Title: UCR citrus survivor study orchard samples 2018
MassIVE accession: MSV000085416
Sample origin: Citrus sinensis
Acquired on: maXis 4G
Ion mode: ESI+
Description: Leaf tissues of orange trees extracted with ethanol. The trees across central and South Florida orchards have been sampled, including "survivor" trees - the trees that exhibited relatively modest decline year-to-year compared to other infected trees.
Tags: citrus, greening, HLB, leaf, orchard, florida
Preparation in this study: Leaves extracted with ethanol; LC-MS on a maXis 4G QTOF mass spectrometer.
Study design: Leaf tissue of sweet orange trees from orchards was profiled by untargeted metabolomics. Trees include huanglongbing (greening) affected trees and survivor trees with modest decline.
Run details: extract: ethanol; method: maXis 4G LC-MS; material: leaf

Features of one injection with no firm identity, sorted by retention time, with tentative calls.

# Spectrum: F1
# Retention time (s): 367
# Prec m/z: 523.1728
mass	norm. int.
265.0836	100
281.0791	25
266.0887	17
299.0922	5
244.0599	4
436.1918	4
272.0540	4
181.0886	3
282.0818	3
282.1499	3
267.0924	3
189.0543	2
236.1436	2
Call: Ion formula probably C30H28NaO7+. A better scan would help confirm this.
Peak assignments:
265.0836 = C17H13O3+
281.0791 = C17H13O4+

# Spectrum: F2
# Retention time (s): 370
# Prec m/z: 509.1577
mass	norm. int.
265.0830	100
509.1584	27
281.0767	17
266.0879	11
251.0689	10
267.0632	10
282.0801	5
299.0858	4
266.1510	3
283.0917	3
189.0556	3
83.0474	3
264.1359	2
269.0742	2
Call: Ion C29H26NaO7+, likely [M+Na]+ of C29H26O7; structure open.
Peak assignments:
251.0689 = C16H11O3+
265.0830 = C15H14NaO3+
267.0632 = C16H11O4+
281.0767 = C15H14NaO4+
509.1584 = precursor

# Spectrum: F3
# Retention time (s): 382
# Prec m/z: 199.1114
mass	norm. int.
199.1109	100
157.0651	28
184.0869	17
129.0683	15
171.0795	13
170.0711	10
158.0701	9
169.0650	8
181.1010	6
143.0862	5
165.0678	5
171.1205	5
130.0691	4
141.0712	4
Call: Ion formula C14H15O+; adduct and structure open. A better scan would help confirm this.

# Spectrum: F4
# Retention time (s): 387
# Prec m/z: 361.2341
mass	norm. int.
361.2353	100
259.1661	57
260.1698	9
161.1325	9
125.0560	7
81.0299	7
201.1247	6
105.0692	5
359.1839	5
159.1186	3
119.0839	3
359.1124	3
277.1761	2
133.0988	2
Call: By mass alone: 105.0692 C8H9+. Tentative formulas, best first: C20H34NaO4+ (score 0.19, explains 60%).

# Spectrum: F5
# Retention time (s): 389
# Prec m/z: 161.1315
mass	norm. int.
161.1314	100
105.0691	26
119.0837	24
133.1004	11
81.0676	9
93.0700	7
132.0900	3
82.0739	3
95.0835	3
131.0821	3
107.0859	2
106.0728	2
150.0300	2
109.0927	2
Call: Ion formula C12H17+; adduct and structure open. A better scan would help confirm this.

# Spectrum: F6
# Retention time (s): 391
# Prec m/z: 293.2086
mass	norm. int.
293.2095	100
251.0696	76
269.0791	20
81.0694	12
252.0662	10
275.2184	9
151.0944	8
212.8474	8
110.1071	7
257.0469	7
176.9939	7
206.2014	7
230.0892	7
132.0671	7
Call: By mass alone: 81.0694 C6H9+.

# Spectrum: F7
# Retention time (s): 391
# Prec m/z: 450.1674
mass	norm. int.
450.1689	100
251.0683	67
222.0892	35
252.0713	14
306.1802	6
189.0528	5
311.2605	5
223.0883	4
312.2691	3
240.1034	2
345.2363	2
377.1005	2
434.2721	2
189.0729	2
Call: Tentative formulas, best first: C21H28N3O6S+ (score 0.11, explains 73%).

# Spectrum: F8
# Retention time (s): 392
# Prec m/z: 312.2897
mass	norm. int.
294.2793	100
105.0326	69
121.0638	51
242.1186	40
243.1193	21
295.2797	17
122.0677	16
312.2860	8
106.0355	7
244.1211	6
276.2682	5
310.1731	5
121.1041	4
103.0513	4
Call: Ion formula probably C19H38NO2+. A better scan would help confirm this.

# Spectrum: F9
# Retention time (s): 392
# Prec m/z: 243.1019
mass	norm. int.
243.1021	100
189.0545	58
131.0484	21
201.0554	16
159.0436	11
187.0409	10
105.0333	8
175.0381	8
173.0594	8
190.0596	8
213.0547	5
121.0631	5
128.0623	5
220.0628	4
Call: Neutral losses: C3H6 to 201.0554, C5H8 to 175.0381. Tentative formulas, best first: C15H15O3+ (score 0.34, explains 47%).

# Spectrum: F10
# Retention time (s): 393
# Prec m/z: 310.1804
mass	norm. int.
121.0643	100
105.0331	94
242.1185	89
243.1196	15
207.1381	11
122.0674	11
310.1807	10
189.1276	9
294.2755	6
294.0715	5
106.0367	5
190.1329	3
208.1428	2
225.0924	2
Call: Ion formula C20H24NO2+; adduct and structure open. A better scan would help confirm this.
Peak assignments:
105.0331 = C7H5O+
121.0643 = C8H9O+
310.1807 = precursor

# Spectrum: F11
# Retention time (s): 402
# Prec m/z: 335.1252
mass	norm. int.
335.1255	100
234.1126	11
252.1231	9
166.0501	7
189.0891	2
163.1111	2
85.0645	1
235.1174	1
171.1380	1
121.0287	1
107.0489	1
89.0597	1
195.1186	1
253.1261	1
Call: Ion formula probably C19H20NaO4+. Another ion of the same compound would help confirm this.

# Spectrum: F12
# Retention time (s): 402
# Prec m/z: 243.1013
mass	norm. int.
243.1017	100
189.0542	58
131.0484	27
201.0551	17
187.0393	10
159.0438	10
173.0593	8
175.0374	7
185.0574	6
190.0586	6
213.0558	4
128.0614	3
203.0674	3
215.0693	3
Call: Ion C15H15O3+, likely [M+H-H2O]+ of C15H16O4; structure open. Likely class: Coumarins and derivatives. A better scan would help confirm this.
Structure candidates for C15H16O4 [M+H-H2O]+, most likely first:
0.13 Auraptenol, C=C(C)C(O)Cc1c(OC)ccc2ccc(=O)oc12
0.03 Micromarin F, COc1ccc2ccc(=O)oc2c1CC=C(C)CO
0.84 not listed
Peak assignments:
131.0484 = C9H7O+
159.0438 = C10H7O2+
173.0593 = C11H9O2+
175.0374 = C10H7O3+
189.0542 = C11H9O3+
215.0693 = C13H11O3+
243.1017 = precursor

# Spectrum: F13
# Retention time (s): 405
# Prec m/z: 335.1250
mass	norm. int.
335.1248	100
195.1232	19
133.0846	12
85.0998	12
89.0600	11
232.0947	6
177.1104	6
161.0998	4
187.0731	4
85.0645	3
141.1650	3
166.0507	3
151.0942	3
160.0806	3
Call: Ion formula probably C19H20NaO4+. Another ion of the same compound would help confirm this.

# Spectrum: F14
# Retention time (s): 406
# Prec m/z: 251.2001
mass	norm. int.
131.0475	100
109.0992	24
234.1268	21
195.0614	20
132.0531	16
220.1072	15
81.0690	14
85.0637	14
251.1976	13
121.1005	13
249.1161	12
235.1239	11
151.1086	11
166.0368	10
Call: Ion formula probably C16H27O2+. Some main peaks are unassigned, so the spectrum may be mixed.

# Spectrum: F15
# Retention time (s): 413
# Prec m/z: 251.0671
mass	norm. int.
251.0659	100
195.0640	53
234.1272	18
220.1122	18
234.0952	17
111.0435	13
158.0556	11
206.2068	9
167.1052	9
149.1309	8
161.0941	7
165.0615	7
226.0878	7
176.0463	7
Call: Ion formula C14H12NaO3+; adduct and structure open. Another ion of the same compound would help confirm this.

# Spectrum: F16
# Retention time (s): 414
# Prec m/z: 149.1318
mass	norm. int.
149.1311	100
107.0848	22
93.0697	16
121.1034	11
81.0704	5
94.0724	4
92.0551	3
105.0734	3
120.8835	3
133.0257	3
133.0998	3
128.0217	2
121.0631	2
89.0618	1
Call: Ion formula C11H17+; adduct and structure open. A better scan would help confirm this.
Peak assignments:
81.0704 = C6H9+
93.0697 = C7H9+
107.0848 = C8H11+
133.0998 = C10H13+
149.1311 = precursor

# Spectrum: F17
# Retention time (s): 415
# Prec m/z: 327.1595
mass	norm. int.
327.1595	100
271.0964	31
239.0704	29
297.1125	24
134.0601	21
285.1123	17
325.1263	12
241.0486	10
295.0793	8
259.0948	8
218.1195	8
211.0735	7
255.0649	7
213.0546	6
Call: Neutral losses: C3H6 to 285.1123, C4H8 to 271.0964.

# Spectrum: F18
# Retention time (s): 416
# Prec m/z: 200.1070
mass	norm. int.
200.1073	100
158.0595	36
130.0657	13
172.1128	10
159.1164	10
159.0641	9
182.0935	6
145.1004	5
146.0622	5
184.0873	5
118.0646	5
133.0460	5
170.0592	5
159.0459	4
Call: Ion formula C13H14NO+; adduct and structure open.

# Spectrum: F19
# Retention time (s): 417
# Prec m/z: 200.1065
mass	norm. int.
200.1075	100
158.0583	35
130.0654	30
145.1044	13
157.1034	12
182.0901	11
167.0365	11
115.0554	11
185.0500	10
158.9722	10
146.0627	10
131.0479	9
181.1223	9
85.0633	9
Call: Neutral losses: C3H6 to 158.0583.

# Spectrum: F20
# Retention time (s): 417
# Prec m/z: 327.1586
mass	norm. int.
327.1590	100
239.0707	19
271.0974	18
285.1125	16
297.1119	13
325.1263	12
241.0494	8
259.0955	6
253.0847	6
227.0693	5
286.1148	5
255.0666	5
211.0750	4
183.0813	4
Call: Ion formula C20H23O4+; adduct and structure open. A better scan would help confirm this.

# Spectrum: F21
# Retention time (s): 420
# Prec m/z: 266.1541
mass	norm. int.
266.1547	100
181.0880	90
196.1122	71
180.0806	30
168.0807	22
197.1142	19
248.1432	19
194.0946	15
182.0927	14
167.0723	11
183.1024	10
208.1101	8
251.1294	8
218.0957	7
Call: Neutral losses: H2O to 248.1432. By mass alone: 168.0807 C12H10N+.

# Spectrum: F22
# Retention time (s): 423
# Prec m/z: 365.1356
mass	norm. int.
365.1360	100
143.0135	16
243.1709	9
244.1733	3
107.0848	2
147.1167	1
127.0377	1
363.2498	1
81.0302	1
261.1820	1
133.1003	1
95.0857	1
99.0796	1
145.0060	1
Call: Ion formula C20H22NaO5+; adduct and structure open. Another ion of the same compound would help confirm this.

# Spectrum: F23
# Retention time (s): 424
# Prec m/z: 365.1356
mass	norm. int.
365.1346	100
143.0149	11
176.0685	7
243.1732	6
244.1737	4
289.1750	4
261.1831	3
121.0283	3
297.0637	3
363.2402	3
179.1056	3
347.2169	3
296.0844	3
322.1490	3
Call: Ion formula C20H22NaO5+; adduct and structure open. Another ion of the same compound would help confirm this.

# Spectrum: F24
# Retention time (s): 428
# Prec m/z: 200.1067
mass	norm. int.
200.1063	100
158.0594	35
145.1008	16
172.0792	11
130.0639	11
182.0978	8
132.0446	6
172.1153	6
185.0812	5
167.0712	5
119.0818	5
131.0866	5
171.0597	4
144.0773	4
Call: Ion formula C13H14NO+; adduct and structure open. A better scan would help confirm this.
Structure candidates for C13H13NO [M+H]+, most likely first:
0.07 1,2,3,4-Tetrahydro-acridin-9-ol, Oc1c2c(nc3ccccc13)CCCC2
0.04 3-(3'-Methyl-2'-butenylidene)-2-indolinone, CC(C)=CC=C1C(=O)Nc2ccccc21
0.03 2-(3-methylbut-2-enylidene)-1H-indol-3-one, CC(C)=CC=C1Nc2ccccc2C1=O
0.86 not listed
Peak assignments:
130.0639 = C9H8N+
132.0446 = C8H6NO+
145.1008 = C11H13+
158.0594 = C10H8NO+
167.0712 = C12H9N+•
200.1063 = precursor

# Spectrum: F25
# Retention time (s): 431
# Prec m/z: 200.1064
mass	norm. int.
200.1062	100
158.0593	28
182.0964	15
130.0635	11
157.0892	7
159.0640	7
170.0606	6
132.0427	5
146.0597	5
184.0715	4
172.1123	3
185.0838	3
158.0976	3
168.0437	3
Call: Ion C13H14NO+, likely [M+H]+ of C13H13NO; structure open. A better scan would help confirm this.
Structure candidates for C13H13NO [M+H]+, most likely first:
0.08 1,2,3,4-Tetrahydro-acridin-9-ol, Oc1c2c(nc3ccccc13)CCCC2
0.07 3-(3'-Methyl-2'-butenylidene)-2-indolinone, CC(C)=CC=C1C(=O)Nc2ccccc21
0.04 2-(3-methylbut-2-enylidene)-1H-indol-3-one, CC(C)=CC=C1Nc2ccccc2C1=O
0.81 not listed
Peak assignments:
130.0635 = C9H8N+
146.0597 = C9H8NO+
158.0593 = C10H8NO+
182.0964 = C13H12N+
200.1062 = precursor

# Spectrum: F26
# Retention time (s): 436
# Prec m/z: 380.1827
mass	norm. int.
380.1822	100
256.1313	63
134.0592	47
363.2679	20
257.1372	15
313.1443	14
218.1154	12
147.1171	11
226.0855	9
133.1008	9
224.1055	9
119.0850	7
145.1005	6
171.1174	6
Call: Ion C21H27NNaO4+, likely [M+Na]+ of C21H27NO4; structure open.
Structure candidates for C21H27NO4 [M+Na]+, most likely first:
0.09 C=C(C)C(Cc1c(OC)c2ccccc2n(C)c1=O)OC(=O)CC(C)C (in silico)
0.08 CCCCC(=O)OC1C=CC23CCN(C)c4ccc(OC)c(c42)OC3C1
0.83 not listed
Peak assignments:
119.0850 = C9H11+
133.1008 = C10H13+
134.0592 = C8H8NO+
145.1005 = C11H13+
218.1154 = C13H16NO2+
224.1055 = C15H14NO+
226.0855 = C14H12NO2+
256.1313 = C16H18NO2+
380.1822 = precursor

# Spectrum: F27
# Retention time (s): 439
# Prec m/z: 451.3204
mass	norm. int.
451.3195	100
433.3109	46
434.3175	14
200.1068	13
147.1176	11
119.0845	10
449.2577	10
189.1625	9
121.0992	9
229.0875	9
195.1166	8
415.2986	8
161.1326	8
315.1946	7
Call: Ion formula C30H43O3+; adduct and structure open. A better scan would help confirm this.

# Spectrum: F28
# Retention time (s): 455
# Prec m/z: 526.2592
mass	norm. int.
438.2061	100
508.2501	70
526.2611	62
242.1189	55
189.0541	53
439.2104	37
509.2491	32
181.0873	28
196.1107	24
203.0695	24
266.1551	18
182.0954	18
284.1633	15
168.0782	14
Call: Unassigned.

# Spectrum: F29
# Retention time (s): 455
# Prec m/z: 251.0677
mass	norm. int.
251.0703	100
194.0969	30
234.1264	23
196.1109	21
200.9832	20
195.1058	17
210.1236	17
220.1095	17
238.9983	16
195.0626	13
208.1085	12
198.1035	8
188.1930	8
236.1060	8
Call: Unknown.
